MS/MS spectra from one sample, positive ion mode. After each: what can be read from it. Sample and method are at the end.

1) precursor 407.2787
211.148:13% = C16H19+
335.237:11% = C24H31O+
353.245:61% = C24H33O2+
354.249:16%
369.240:22%
371.256:100% = C24H35O3+
372.260:25%
387.250:25%
389.270:17% = C24H37O4+
405.262:15%
Annotation: [M+H]+ of C24H38O5; a weak lead is 3-Dehydrocholic acid, CC(CCC(=O)O)C1CCC2C3C(O)CC4CC(=O)CCC4(C)C3CC(O)C12C or something close to it. Class: Steroids and steroid derivatives. Confidence 0.50. Eluted at 4.2 min.
Possible structures for C24H38O5 [M+H]+ (probability): 24% 3-Dehydrocholic acid, CC(CCC(=O)O)C1CCC2C3C(O)CC4CC(=O)CCC4(C)C3CC(O)C12C; 76% not listed

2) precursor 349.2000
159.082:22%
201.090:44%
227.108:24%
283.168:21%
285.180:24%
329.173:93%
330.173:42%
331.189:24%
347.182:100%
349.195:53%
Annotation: Precursor loses H2O to 331.189. Eluted at 4.1 min.

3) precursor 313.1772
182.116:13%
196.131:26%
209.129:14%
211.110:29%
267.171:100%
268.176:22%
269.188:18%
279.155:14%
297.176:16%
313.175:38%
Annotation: Ion C20H25O3+, likely [M+H]+ of C20H24O3; structure open. Eluted at 4.2 min.

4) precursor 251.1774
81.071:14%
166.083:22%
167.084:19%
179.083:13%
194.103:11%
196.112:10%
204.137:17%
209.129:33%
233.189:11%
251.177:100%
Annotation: Composition C19H23+; not identified further. May be an in-source fragment. Eluted at 4.3 min.

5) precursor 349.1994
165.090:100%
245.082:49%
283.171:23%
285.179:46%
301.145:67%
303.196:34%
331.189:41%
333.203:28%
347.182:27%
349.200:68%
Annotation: Ion C20H29O5+, likely [M+H]+ of C20H28O5; structure open. Eluted at 4.3 min.

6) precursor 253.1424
137.059:100% = C8H9O2+
177.124:8%
200.883:8%
205.110:11%
211.085:10%
220.081:8%
223.116:10%
235.130:53%
236.138:9%
253.145:43% = C14H21O4+ precursor
Annotation: Ion C14H21O4+, likely [M+H]+ of C14H20O4; structure open. Confidence 0.74. Eluted at 4.2 min.
Possible structures for C14H20O4 [M+H]+ (probability): 5% COc1cc(CCCCCCC(=O)O)ccc1O (in silico); 3% 3-methylbutyl 2-(2,5-dihydroxy-4-methylphenyl)acetate, Cc1cc(O)c(CC(=O)OCCC(C)C)cc1O; 3% ethyl 2-[(3-hydroxy-4-methoxyphenyl)methyl]butanoate, CCOC(=O)C(CC)Cc1ccc(OC)c(O)c1; 89% not listed

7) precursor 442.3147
211.149:12% = C16H19+
335.235:12%
353.245:79% = C24H33O2+
354.250:15%
371.257:100% = C24H35O3+
372.262:20%
389.266:82% = C24H37O4+
390.267:13%
407.276:41% = C24H39O5+
442.316:24% = C24H44NO6+ precursor
Annotation: [M+NH4]+ of C24H40O6; best candidate, uncertain: CC(CCC(=O)O)C1CCC2C3C(O)C(O)C4CC(O)CCC4(C)C3CC(O)C12C. Class: Steroids and steroid derivatives. Confidence 0.63. Eluted at 4.2 min.
Possible structures for C24H40O6 [M+NH4]+ (probability): 63% CC(CCC(=O)O)C1CCC2C3C(O)C(O)C4CC(O)CCC4(C)C3CC(O)C12C; 4% CC(CCC(=O)O)C1CCC2C3C(O)CC4(O)CC(O)CCC4(C)C3CC(O)C12C; 3% 2b-Hydroxycholate, CC(CCC(=O)O)C1CCC2C3C(O)CC4CC(O)C(O)CC4(C)C3CC(O)C12C; 30% not listed

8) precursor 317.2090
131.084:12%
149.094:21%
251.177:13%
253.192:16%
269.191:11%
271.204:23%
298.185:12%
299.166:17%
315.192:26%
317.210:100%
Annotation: Ion C20H29O3+, likely [M+H]+ of C20H28O3; structure open. Eluted at 4.1 min.

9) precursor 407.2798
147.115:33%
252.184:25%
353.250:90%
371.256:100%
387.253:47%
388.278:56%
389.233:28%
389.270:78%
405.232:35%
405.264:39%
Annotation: Ion formula probably C24H39O5+. Eluted at 4.1 min.

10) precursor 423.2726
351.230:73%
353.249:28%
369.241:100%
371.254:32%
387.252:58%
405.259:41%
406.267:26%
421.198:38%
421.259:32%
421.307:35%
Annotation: Composition C24H39O6+; not identified further. Eluted at 4.2 min.

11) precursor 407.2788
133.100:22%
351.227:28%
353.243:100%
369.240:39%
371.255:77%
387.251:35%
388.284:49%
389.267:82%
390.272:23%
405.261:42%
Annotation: Ion C24H39O5+, likely [M+H]+ of C24H38O5; structure open. Eluted at 4.1 min.

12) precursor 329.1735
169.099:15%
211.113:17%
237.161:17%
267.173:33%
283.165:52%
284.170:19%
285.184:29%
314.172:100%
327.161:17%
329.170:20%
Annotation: Composition C20H25O4+; not identified further. A better scan would help confirm this. Some main peaks are unassigned, so the spectrum may be mixed. Eluted at 4.2 min.

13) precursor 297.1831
165.067:9%
167.084:15% = C13H11+
173.132:22% = C13H17+
181.101:17% = C14H13+
209.131:62% = C16H17+
210.133:13%
251.178:80% = C19H23+
252.179:16%
279.175:10% = C20H23O+
297.182:100% = C20H25O2+ precursor
Annotation: [M+H]+ of C20H24O2; a weak lead is CC(C)c1ccc2c(c1)CCC1C3=C(CCC21C)C(=O)OC3 or something close to it. Confidence 0.52. Eluted at 4.3 min.
Possible structures for C20H24O2 [M+H]+ (probability): 44% CC(C)c1ccc2c(c1)CCC1C3=C(CCC21C)C(=O)OC3; 56% not listed

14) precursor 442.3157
145.101:26% = C11H13+
211.148:17% = C16H19+
245.152:16%
335.234:19%
353.246:70% = C24H33O2+
371.254:100% = C24H35O3+
389.266:95% = C24H37O4+
390.271:29%
405.256:16%
407.279:39% = C24H39O5+
Annotation: Ion C24H44NO6+, likely [M+NH4]+ of C24H40O6; structure open. Class: Steroids and steroid derivatives. Confidence 0.78. Eluted at 4.3 min.
Possible structures for C24H40O6 [M+NH4]+ (probability): 14% CC(CCC(=O)O)C1CCC2C3C(O)CC4CCC(O)C(O)C4(C)C3CC(O)C12C; 8% CC(CCC(=O)O)C1CCC2C3C(O)C(O)C4CC(O)CCC4(C)C3CC(O)C12C; 7% CC(CCC(=O)O)C1CCC2C3C(O)CC4C(O)CC(O)CC4(C)C3CC(O)C12C; 5% CC(CCC(=O)O)C1CCC2C3C(O)CC4(O)CC(O)CCC4(C)C3CC(O)C12C; 66% not listed

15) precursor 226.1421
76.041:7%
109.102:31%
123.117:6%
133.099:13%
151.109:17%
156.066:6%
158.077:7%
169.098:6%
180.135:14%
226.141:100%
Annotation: Composition C12H20NO3+; not identified further. Eluted at 4.1 min.

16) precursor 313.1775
168.138:28%
183.116:26% = C14H15+
196.130:39%
211.107:42%
251.176:29%
267.172:100% = C19H23O+
268.181:47%
269.189:35% = C19H25O+
297.174:27%
313.181:58% = C20H25O3+ precursor
Annotation: Ion C20H25O3+, likely [M+H]+ of C20H24O3; structure open. Confidence 0.73. Eluted at 4.2 min.

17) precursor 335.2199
131.086:11% = C10H11+
253.194:16% = C19H25+
271.203:7% = C19H27O+
287.194:9%
289.213:19%
305.214:9%
317.210:100% = C20H29O3+
318.211:24%
325.148:9%
333.202:16%
Annotation: Ion C20H31O4+, likely [M+H]+ of C20H30O4; structure open. Confidence 0.78. Eluted at 4.1 min.

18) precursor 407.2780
196.132:15%
295.200:15%
335.235:20% = C24H31O+
353.246:88% = C24H33O2+
354.250:19%
371.257:100% = C24H35O3+
372.259:26%
389.268:59% = C24H37O4+
390.271:16%
407.277:18% = C24H39O5+ precursor
Annotation: Composition C24H39O5+; not identified further. A better scan would help confirm this. Confidence 0.98. Eluted at 4.3 min.

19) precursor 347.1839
143.086:11% = C11H11+
189.090:24% = C12H13O2+
201.087:12%
227.104:17% = C15H15O2+
237.162:28% = C18H21+
283.168:100% = C19H23O2+
284.170:19%
285.184:17% = C19H25O2+
329.173:31% = C20H25O4+
347.185:18% = C20H27O5+ precursor
Annotation: Ion C20H27O5+, likely [M+H]+ of C20H26O5; structure open. Confidence 0.72. Eluted at 4.2 min.

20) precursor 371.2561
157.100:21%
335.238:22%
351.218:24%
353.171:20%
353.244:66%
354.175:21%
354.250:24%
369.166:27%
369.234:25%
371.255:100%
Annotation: Composition C24H35O3+; not identified further. May be an in-source fragment. Eluted at 4.2 min.

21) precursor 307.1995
122.097:29% = C8H12N+
123.100:3%
126.090:4% = C7H12NO+
164.105:8%
182.116:100% = C10H16NO2+
183.121:9%
247.179:19% = C15H23N2O+
248.182:3%
289.190:7% = C17H25N2O2+
307.199:91% = C17H27N2O3+ precursor
Annotation: Ion formula probably C17H27N2O3+. Confidence 0.51. Eluted at 4.3 min.

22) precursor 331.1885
147.080:35% = C10H11O+
189.089:29% = C12H13O2+
211.109:47%
267.175:67% = C19H23O+
269.188:34% = C19H25O+
283.167:61% = C19H23O2+
285.182:56% = C19H25O2+
314.175:82%
314.267:49%
331.189:100% = C20H27O4+ precursor
Annotation: Composition C20H27O4+; not identified further. Confidence 0.99. Eluted at 4.2 min.

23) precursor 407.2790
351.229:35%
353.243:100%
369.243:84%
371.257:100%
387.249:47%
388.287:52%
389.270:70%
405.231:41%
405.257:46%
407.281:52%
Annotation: Composition C24H39O5+; not identified further. Eluted at 4.1 min.

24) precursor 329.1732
143.085:21% = C11H11+
189.091:24% = C12H13O2+
211.109:24%
237.161:25% = C18H21+
267.173:38% = C19H23O+
283.167:67% = C19H23O2+
285.181:26% = C19H25O2+
313.178:19%
314.172:100%
327.169:20%
Annotation: Composition C20H25O4+; not identified further. Confidence 0.98. Eluted at 4.2 min.

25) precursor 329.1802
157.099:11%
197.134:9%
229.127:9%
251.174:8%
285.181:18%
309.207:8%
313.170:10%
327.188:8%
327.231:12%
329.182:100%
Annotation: Ion formula probably C17H26N2NaO3+. This ion alone may not settle the call. Eluted at 4.3 min.

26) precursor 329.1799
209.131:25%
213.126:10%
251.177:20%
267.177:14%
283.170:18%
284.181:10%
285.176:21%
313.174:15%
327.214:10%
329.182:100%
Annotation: Not annotated. Eluted at 4.3 min.

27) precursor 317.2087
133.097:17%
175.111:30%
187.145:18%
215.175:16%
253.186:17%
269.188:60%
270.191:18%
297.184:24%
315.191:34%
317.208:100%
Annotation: Ion C20H29O3+, likely [M+H]+ of C20H28O3; structure open. Eluted at 4.1 min.

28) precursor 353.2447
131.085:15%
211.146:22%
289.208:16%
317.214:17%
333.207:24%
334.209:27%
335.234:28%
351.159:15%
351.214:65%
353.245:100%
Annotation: Ion formula probably C24H33O2+. A better scan would help confirm this. Eluted at 4.2 min.

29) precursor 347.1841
131.084:12% = C10H11+
189.089:28% = C12H13O2+
201.088:26%
227.105:17% = C15H15O2+
237.162:37% = C18H21+
283.168:100% = C19H23O2+
284.171:26%
329.173:36% = C20H25O4+
331.184:16%
347.181:37% = C20H27O5+ precursor
Annotation: Ion C20H27O5+, likely [M+H]+ of C20H26O5; structure open. Confidence 0.84. Eluted at 4.2 min.

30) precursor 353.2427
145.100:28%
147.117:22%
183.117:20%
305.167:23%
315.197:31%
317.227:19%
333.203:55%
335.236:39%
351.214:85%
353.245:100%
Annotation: Ion formula probably C24H33O2+. A better scan would help confirm this. Some main peaks are unassigned, so the spectrum may be mixed. Eluted at 4.3 min.

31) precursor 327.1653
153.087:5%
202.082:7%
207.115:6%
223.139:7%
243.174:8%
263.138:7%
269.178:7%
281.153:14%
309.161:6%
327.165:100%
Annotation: Ion formula probably C17H24N2NaO3+. This ion alone may not settle the call. Eluted at 4.1 min.

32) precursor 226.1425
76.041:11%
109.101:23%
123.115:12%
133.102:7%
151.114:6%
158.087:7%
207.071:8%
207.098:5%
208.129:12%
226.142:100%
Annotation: Composition C12H20NO3+; not identified further. Eluted at 4.1 min.

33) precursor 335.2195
147.080:9% = C10H11O+
269.186:10%
271.203:13% = C19H27O+
273.191:10%
289.215:11% = C19H29O2+
299.205:10%
317.209:100% = C20H29O3+
318.211:32%
333.207:10%
335.220:13% = C20H31O4+ precursor
Annotation: Ion C20H31O4+, likely [M+H]+ of C20H30O4; structure open. Confidence 0.86. Eluted at 4.1 min.

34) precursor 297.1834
107.085:15% = C8H11+
131.085:20% = C10H11+
167.085:20% = C13H11+
173.130:17%
209.131:86% = C16H17+
210.135:13%
251.179:86% = C19H23+
252.182:18%
279.162:12%
297.183:100% = C20H25O2+ precursor
Annotation: Ion C20H25O2+, likely [M+H]+ of C20H24O2; structure open. Confidence 0.74. Eluted at 4.3 min.

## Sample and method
Sample origin: Mus musculus
MS platform: maXis
Material: feces
Antibiotics: none
Treatment: high-fat diet
Health: FVB, NASH driven HCC
Extract: ethanol-water (9:1)
Strain: FVB
Time: 5 months
Method: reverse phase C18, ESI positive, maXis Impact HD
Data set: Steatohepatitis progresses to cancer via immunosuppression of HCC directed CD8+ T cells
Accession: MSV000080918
